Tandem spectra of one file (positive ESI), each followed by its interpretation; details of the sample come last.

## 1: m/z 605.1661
123.0452 10
135.0401 3
139.0374 13
153.0538 100 C8H9O3+
154.0567 6
163.0381 41 C9H7O3+
164.0414 5
177.0527 4
193.0497 20 C10H9O4+
205.0487 3
255.0183 3
259.0577 10
269.0832 5
273.0748 14 C15H13O5+
283.0585 9 C16H11O5+
285.0739 9 C16H13O5+
295.0606 4 C17H11O5+
297.0766 23
298.0805 7
301.0706 24 C16H13O6+
303.0840 3
313.0713 19 C17H13O6+
315.0862 20 C17H15O6+
316.0840 5
325.0732 3
435.1066 14 C24H19O8+ (C8H10O4 lost)
436.1106 7
453.1203 7
Call: C32H29O12+; most likely C32H28O12 as [M+H]+. No structure assigned. Likely class: Flavonoids. Confidence 0.89. Retention 3.1 min.

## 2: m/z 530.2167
119.0841 9
135.0789 15 C7H9N3+•
137.0959 9 C9H13O+
140.0657 7
145.1011 11 C11H13+
147.0789 8
157.1019 8
159.0800 7 C11H11O+
159.1156 13 C12H15+
161.0944 13 C9H11N3+•
165.0928 9
167.0697 7 C9H11O3+
171.0779 6
173.1330 10
175.0758 32 C11H11O2+
175.1116 9 C12H15O+
179.0486 15
187.1087 19
189.0316 31
189.0939 13 C9H17O2S+
189.1267 9 C13H17O+
193.0840 8
199.1117 19 C14H15O+
200.1143 7
201.1262 11 C14H17O+
203.1051 22 C13H15O2+
211.1131 16 C10H17N3S+•
217.1221 16 C14H17O2+
219.1354 9
229.1201 21 C13H15N3O+•
247.1322 47 C15H19O3+
248.1353 9
265.1425 100 C15H21O4+
266.1489 15 C13H20N3O3+
301.0847 7 C12H17N2O5S+
308.0916 7
Call: C23H36N3O9S+; most likely C23H35N3O9S as [M+H]+. No structure assigned. Likely class: Carboxylic acids and derivatives. This scan alone may not settle the call. Confidence 0.88. Retention 3.2 min.

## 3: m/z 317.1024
119.0499 6
123.0434 22 C7H7O2+ (C10H10O4 lost)
137.0619 4
147.0446 22
149.0590 15 C9H9O2+ (C8H8O4 lost)
153.0551 10 C8H9O3+ (C9H8O3 lost)
161.0600 8 C10H9O2+ (C7H8O4 lost)
165.0541 100 C9H9O3+ (C8H8O3 lost)
166.0552 7
189.0555 4
195.0676 3
207.0653 12 C11H11O4+ (C6H6O2 lost)
208.0707 3
Call: C17H17O6+; most likely C17H16O6 as [M+H]+. No structure assigned. Confidence 0.86. Retention 3.4 min.

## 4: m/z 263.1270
91.0553 15
105.0689 23 C8H9+ (C7H10O4 lost)
107.0856 24 C8H11+ (C7H8O4 lost)
117.0698 12 C9H9+ (C6H10O4 lost)
119.0837 24
121.0641 21 C8H9O+ (C7H10O3 lost)
123.0793 18 C8H11O+ (C7H8O3 lost)
131.0848 29 C10H11+ (C5H8O4 lost)
133.1015 12 C10H13+ (C5H6O4 lost)
135.0800 100 C9H11O+ (C6H8O3 lost)
137.0580 13
141.0690 13 C11H9+ (C4H10O4 lost)
142.0763 14 C11H10+•
143.0843 21 C11H11+ (C4H8O4 lost)
144.0899 12
145.0639 16 C10H9O+ (C5H10O3 lost)
145.0992 15
147.0803 14 C10H11O+ (C5H8O3 lost)
149.0954 19 C10H13O+ (C5H6O3 lost)
156.0916 24
157.1003 13 C12H13+ (C3H6O4 lost)
158.1081 16 C12H14+•
159.0800 33 C11H11O+ (C4H8O3 lost)
159.1157 32 C12H15+ (C3H4O4 lost)
161.0941 16
163.0767 28
171.1164 19 C13H15+ (C2H4O4 lost)
172.0868 18 C12H12O+•
173.0937 20
173.1327 22 C13H17+ (C2H2O4 lost)
186.1016 20
187.1111 61 C13H15O+ (C2H4O3 lost)
199.1140 20
201.1270 15 C14H17O+ (CH2O3 lost)
212.0814 15
229.1205 12
Call: C15H19O4+; most likely C15H18O4 as [M+H]+. No structure assigned. Confidence 0.74. Retention 3.8 min.

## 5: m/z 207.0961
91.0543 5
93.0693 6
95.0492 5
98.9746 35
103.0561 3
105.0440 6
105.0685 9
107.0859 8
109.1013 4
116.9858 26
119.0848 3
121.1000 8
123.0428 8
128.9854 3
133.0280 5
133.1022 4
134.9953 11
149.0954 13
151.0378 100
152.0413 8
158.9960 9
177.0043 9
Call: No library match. No confident formula. By mass alone: 121.1000 C9H13+, 107.0859 C8H11+, 105.0440 C6H5N2+, 93.0693 C7H9+. Retention 3.9 min.

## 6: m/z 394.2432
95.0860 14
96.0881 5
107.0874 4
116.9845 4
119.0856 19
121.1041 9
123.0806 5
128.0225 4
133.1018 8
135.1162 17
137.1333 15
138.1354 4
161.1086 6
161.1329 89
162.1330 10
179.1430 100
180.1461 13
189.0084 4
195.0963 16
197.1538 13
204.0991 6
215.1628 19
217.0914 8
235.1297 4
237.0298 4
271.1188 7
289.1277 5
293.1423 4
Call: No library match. No confident formula. By mass alone: 135.1162 C10H15+, 123.0806 C8H11O+, 119.0856 C9H11+, 95.0860 C7H11+. Retention 4.3 min.

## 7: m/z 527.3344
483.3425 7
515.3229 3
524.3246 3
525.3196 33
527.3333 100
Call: Ion formula C30H48NaO6+; adduct and structure open. Retention 5.9 min.

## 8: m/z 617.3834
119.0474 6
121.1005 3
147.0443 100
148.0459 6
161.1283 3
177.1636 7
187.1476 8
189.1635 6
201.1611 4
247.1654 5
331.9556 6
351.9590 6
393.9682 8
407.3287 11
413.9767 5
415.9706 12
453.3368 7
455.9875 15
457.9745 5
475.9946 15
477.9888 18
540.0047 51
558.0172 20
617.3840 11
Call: Tentative composition C39H53O6+. Much of the strong signal is not assigned to this ion. Retention 7.3 min.

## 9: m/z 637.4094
119.0497 5 C8H7O+
119.0842 5 C9H11+
121.1027 5
133.1001 5 C10H13+
135.1161 8 C10H15+
137.1310 8
147.0435 100 C9H7O2+
148.0467 8
149.1308 10
159.1174 7
163.1451 4
165.0546 7 C9H9O3+
177.1633 29 C13H21+
178.1675 4
187.1477 7 C14H19+
189.1635 14 C14H21+
191.1778 5
201.1660 12
203.1426 5 C14H19O+
203.1783 17 C15H23+
205.1597 9
221.1566 5
259.1691 8 C17H23O2+
277.1801 6 C17H25O3+
287.1998 5 C19H27O2+
301.2154 4 C20H29O2+
407.3357 8 C22H47O6+
408.3431 4
409.3417 10
411.3273 7
435.3224 5 C30H43O2+
437.3420 16 C30H45O2+
438.3461 5
455.3536 17
456.3566 5
635.4412 4
Call: Tentative composition C39H57O7+. Confidence 0.80. Retention 7.4 min.

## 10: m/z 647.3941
145.0294 8
147.0433 10 C9H7O2+
175.1444 4
177.0546 100 C10H9O3+
178.0580 13
215.1846 4
303.0849 5 C16H15O6+
407.3277 7 C29H43O+
453.3406 5
647.3972 12 C40H55O7+ precursor
Call: Tentative composition C40H55O7+. Confidence 0.63. Retention 7.4 min.

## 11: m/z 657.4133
95.0840 8
149.1308 11
175.1460 7
177.1299 6
183.0406 12 C5H12O5P+
263.2345 5
531.4029 100 C33H55O5+ (C2H7O4P lost)
532.4042 38
533.4033 15
535.3981 14 C32H55O6+ (C3H7O3P lost)
Call: Tentative composition C35H62O9P+. Confidence 0.61. Retention 9.5 min.
Structure candidates for C35H61O9P [M+H]+, most likely first: 0.19 CCCCCC=CCC=CCCCCCCCC(=O)OCC(COP(=O)(O)OCC)OC(=O)CCCCCCCC=CCC=O (in silico); 0.81 not listed

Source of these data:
Source given for the study: food metagenome
Instrument: maXis
Study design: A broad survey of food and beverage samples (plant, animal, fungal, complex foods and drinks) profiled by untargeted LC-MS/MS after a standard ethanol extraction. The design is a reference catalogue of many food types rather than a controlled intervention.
Run details: extract: ethanol-water (19:1); food category: food_source_plant; material: Peach_raw; method: C18 reverse phase UHPLC, ESI positive, Bruker maXis impact HD; setting: solid material, frozen
Data set: GFOP - Food - Beverage - Data set 1
Tags: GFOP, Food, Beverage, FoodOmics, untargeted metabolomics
